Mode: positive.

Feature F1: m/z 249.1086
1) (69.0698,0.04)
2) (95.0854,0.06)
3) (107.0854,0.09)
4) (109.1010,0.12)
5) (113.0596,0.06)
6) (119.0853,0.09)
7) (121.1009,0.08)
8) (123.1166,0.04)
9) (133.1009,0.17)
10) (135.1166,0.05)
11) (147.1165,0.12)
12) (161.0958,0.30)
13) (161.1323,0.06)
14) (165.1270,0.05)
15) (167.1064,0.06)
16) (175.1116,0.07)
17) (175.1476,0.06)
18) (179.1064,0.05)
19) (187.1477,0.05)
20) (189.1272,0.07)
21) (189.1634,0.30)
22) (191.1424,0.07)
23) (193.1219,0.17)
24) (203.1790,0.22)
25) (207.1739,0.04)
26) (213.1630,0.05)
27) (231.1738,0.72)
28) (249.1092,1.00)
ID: By mass alone: 147.1165 C11H15+, 135.1166 C10H15+, 133.1009 C10H13+, 123.1166 C9H15+, 121.1009 C9H13+, 119.0853 C9H11+, 113.0596 C6H9O2+, 109.1010 C8H13+, 107.0854 C8H11+, 95.0854 C7H11+, 69.0698 C5H9+. RT = 18.8 min

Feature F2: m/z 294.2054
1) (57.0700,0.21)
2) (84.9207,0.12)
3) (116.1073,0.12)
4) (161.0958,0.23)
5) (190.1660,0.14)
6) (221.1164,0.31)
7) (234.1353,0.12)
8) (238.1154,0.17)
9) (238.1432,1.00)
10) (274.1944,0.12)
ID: Likely formula C17H27NO3 ([M+H]+, ion C17H28NO3+). Confidence 0.83. RT = 18.8 min.
Ranked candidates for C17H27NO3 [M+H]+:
- 0.14 Dihydrobunolol, CC(C)(C)NCC(O)COc1cccc2c1CCCC2O
- 0.05 CC(=O)OC(CNC(C)(C)C)COc1cccc(C)c1C (in silico)
- 0.81 other
Peaks:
- 238.1432 C13H20NO3+ loss of C4H8
- 221.1164 C13H17O3+ loss of C4H11N
- 161.0958 C11H13O+
- 116.1073 C6H14NO+
- 57.0700 C4H9+

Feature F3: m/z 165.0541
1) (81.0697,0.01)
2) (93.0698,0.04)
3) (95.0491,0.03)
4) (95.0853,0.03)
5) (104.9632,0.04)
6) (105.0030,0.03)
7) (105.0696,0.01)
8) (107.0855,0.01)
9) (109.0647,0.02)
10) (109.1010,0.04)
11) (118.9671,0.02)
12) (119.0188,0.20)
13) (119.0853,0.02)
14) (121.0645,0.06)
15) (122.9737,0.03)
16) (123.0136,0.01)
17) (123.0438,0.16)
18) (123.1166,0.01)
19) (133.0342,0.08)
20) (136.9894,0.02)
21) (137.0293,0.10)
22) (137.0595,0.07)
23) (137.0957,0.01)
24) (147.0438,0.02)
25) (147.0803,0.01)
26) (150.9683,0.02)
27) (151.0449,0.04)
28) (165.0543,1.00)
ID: Ion formula C9H9O3+; adduct and structure open. This scan alone may not settle the call. RT = 18.8 min

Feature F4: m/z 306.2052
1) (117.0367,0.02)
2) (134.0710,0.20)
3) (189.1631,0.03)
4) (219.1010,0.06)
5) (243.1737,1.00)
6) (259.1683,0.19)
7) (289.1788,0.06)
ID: Likely formula C18H24O3 ([M+NH4]+, ion C18H28NO3+). Confidence 0.75. RT = 18.8 min.
Peaks:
- 289.1788 C18H25O3+ loss of NH3
- 259.1683 C17H23O2+ loss of CH5NO
- 243.1737 C17H23O+ loss of CH5NO2
- 219.1010 C13H15O3+ loss of C5H13N

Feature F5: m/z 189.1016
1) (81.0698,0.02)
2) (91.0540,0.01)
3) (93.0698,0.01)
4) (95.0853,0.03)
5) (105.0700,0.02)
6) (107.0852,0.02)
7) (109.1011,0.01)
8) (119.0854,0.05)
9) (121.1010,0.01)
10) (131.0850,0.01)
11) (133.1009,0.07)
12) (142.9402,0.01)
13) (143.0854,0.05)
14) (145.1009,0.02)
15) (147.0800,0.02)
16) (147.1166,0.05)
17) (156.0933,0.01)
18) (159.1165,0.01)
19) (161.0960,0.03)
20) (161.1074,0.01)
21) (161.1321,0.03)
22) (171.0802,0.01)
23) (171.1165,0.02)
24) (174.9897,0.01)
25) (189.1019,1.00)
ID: Tentative composition C11H13N2O+. Confidence 0.79. RT = 18.8 min.
Ranked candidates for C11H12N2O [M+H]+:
- 0.21 Antipyrine, Cc1cc(=O)n(-c2ccccc2)n1C
- 0.79 other
Peaks:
- 189.1019 C11H13N2O+ precursor
- 161.1074 C10H13N2+ loss of CO
- 147.0800 C10H11O+ loss of CH2N2
- 133.1009 C10H13+ loss of CN2O
- 131.0850 C10H11+ loss of CH2N2O
- 121.1010 C9H13+ loss of C2N2O
- 119.0854 C9H11+ loss of C2H2N2O
- 107.0852 C8H11+ loss of C3H2N2O
- 105.0700 C8H9+ loss of C3H4N2O
- 95.0853 C7H11+ loss of C4H2N2O
- 93.0698 C7H9+ loss of C4H4N2O
- 91.0540 C7H7+ loss of C4H6N2O
- 81.0698 C6H9+

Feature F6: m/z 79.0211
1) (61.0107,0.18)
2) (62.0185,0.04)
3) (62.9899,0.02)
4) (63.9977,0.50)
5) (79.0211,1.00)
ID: Best structure, with high confidence: Dimethyl sulfoxide, C[S+](C)[O-] (C2H6OS, [M+H]+). Confidence 0.90. RT = 18.8 min.
Ranked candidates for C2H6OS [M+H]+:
- 0.90 Dimethyl sulfoxide, C[S+](C)[O-]
- 0.10 other
Peaks:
- 79.0211 C2H7OS+ precursor
- 61.0107 C2H5S+ loss of H2O

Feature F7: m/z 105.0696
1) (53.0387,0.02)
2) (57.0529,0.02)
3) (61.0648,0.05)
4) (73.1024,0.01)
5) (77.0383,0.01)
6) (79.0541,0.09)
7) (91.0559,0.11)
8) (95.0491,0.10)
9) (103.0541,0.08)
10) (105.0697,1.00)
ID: Ion formula C8H9+; adduct and structure open. This scan alone may not settle the call. RT = 18.8 min

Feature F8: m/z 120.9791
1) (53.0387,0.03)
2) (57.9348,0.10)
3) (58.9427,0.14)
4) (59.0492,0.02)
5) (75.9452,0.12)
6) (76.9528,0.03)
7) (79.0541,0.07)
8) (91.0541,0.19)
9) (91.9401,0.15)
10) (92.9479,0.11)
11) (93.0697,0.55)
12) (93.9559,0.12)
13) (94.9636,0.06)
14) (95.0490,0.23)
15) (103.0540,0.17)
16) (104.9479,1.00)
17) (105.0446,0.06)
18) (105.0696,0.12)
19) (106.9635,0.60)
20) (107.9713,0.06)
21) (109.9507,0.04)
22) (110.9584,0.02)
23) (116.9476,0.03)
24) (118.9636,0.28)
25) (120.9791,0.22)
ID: Reads as nickel adduct ion (NiC2H7O2+). Confidence 0.88. RT = 18.9 min

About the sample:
MS platform: Q Exactive HF
This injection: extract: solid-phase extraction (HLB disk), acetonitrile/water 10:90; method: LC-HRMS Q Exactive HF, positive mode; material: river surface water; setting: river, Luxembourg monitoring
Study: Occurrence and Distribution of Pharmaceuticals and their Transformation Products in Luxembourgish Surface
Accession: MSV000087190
